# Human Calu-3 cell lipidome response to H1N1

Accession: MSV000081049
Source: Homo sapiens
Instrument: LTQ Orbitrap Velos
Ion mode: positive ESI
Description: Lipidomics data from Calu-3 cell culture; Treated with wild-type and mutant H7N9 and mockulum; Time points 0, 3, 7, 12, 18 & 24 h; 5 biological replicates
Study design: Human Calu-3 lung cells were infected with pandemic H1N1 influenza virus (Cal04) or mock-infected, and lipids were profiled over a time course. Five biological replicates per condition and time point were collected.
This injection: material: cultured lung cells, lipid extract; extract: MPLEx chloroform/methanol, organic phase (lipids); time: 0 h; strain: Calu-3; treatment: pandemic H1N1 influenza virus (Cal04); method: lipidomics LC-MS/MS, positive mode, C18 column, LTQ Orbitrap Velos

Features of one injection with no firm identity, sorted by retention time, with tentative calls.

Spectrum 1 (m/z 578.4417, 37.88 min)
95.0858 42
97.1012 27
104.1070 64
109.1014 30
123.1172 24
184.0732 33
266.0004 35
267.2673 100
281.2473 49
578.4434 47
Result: Fragments with one fitting formula: 123.1172 C9H15+, 109.1014 C8H13+, 104.1070 C5H14NO+, 97.1012 C7H13+, 95.0858 C7H11+. Often a marker: 104.1070 (choline); isomers are possible.

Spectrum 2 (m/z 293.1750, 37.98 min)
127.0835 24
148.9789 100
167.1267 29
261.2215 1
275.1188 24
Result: Tentative composition C17H25O4+. This scan alone may not settle the call. Some main peaks are unassigned, so the spectrum may be mixed.

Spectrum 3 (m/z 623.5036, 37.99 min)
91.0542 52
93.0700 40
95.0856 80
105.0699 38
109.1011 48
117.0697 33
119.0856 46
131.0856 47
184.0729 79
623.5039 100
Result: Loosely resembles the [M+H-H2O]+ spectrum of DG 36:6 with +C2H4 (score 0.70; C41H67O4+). Candidate ion formulas, none certain: C41H67O4+ (100% of fragment height). Under C41H67O4+: fragment formulas: 131.0856 C10H11+, 119.0856 C9H11+, 117.0697 C9H9+, 109.1011 C8H13+, 105.0699 C8H9+, 95.0856 C7H11+, 93.0700 C7H9+, 91.0542 C7H7+.

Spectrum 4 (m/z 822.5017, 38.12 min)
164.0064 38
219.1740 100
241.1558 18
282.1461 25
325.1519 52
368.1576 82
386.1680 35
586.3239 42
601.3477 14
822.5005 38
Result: Likely formula C48H69N3O7 ([M+Na]+, ion C48H69N3NaO7+).
Annotated peaks: 822.5005: C48H69N3NaO7+ precursor; 601.3477: C36H50NaO6+; 586.3239: C33H45N3NaO5+; 386.1680: C18H25N3NaO5+; 368.1576: C18H23N3NaO4+; 325.1519: C17H22N2NaO3+; 282.1461: C16H21NNaO2+; 241.1558: C15H22NaO+; 219.1740: C15H23O+; 164.0064: C4H3N3NaO3+
Chance of each structure for C48H69N3O7 [M+Na]+: CC(C)(C)c1cc(Cn2c(=O)n(Cc3cc(C(C)(C)C)c(O)c(C(C)(C)C)c3)c(=O)n(Cc3cc(C(C)(C)C)c(O)c(C(C)(C)CO)c3)c2=O)cc(C(C)(C)C)c1O (in silico): 7%; CC(C)(C)c1cc(Cn2c(=O)n(Cc3cc(C(C)(C)C)c(O)c(C(C)(C)C)c3)c(=O)n(C(O)c3cc(C(C)(C)C)c(O)c(C(C)(C)C)c3)c2=O)cc(C(C)(C)C)c1O (in silico): 4%; CC(C)(C)c1cc(Cn2c(=O)n(Cc3cc(C(C)(C)C)c(O)c(C(C)(C)C)c3)c(=O)n(Cc3cc(C(C)(C)C)c(O)c(C(C)(C)C)c3O)c2=O)cc(C(C)(C)C)c1O (in silico): 4%; not listed: 85%

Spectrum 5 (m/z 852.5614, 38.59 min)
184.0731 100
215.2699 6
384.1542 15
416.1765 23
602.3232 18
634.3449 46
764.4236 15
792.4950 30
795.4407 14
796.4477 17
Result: Tentative composition C43H83NO13P+. Another ion of the same compound would help confirm this.

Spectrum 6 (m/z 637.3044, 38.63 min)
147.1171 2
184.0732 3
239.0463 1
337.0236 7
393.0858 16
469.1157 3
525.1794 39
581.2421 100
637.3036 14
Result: Candidate ion formulas, none certain: C27H50NaO15+ (100% of fragment height); C33H49O10S+ (96% of fragment height). If right, neutral C27H50O15, [M+Na]+. Under C27H50NaO15+: fragment formulas: 581.2421 C23H42NaO15+, 525.1794 C19H34NaO15+, 393.0858 C11H21O15+, 337.0236 C7H13O15+. Neutral losses: C4H8 to 581.2421.

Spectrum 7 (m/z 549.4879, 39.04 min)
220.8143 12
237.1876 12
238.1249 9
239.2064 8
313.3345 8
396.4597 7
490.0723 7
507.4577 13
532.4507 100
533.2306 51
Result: The ion is C35H65O4+. This scan alone may not settle the call.

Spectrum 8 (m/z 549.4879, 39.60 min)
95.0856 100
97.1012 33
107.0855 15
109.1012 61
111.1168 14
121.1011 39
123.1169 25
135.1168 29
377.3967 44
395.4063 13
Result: Likely formula C35H66O5 ([M+H-H2O]+, ion C35H65O4+). Class: Glycerolipids.
Annotated peaks: 135.1168: C10H15+; 123.1169: C9H15+; 121.1011: C9H13+; 111.1168: C8H15+; 109.1012: C8H13+; 107.0855: C8H11+; 97.1012: C7H13+; 95.0856: C7H11+
